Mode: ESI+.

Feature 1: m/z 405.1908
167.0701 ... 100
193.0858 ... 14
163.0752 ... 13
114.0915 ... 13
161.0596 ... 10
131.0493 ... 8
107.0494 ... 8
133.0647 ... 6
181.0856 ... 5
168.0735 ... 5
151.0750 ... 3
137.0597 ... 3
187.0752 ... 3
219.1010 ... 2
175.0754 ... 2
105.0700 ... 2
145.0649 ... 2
Small ions: 114.0915 C6H12NO+, 107.0494 C7H7O+. Retention 131 s.

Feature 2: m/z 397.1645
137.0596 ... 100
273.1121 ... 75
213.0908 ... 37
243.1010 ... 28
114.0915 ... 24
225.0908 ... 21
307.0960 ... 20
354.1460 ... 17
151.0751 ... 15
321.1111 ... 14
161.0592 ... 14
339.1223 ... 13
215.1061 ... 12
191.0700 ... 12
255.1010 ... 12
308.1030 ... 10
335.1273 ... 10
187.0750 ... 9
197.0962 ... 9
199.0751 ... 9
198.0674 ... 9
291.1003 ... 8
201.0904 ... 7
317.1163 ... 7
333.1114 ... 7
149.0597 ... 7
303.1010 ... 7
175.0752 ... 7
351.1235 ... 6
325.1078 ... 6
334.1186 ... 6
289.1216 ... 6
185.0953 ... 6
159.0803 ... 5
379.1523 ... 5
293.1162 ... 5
Small ions: 159.0803 C11H11O+, 114.0915 C6H12NO+. Retention 132 s.

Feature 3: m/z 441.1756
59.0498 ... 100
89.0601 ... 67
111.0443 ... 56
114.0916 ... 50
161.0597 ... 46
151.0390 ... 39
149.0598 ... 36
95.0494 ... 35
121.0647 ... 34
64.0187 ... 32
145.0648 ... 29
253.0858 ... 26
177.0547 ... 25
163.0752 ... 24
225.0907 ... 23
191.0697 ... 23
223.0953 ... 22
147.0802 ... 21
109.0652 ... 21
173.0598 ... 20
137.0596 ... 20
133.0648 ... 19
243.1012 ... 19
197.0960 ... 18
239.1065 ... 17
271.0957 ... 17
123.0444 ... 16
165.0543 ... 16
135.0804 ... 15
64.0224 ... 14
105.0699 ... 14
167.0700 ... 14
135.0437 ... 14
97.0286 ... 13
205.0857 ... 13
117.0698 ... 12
Small ions: 147.0802 C10H11O+, 135.0804 C9H11O+, 123.0444 C7H7O2+, 121.0647 C8H9O+, 117.0698 C9H9+, 114.0916 C6H12NO+, 111.0443 C6H7O2+, 109.0652 C7H9O+, 105.0699 C8H9+, 97.0286 C5H5O2+, 95.0494 C6H7O+, 89.0601 C4H9O2+, 64.0187 C4H2N+. Possible markers: 89.0601 (polyethylene glycol unit). Retention 133 s.

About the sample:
Source: Euphorbiaceae
Instrument: Q-Exactive Plus
Preparation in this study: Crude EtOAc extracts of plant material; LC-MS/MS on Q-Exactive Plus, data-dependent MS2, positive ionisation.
Extract: ethyl acetate
Setting: New Caledonia
Material: plant crude extract
Method: Q-Exactive Plus, ddMS2, positive mode
Dataset: New Caledonian Euphorbiaceae part2
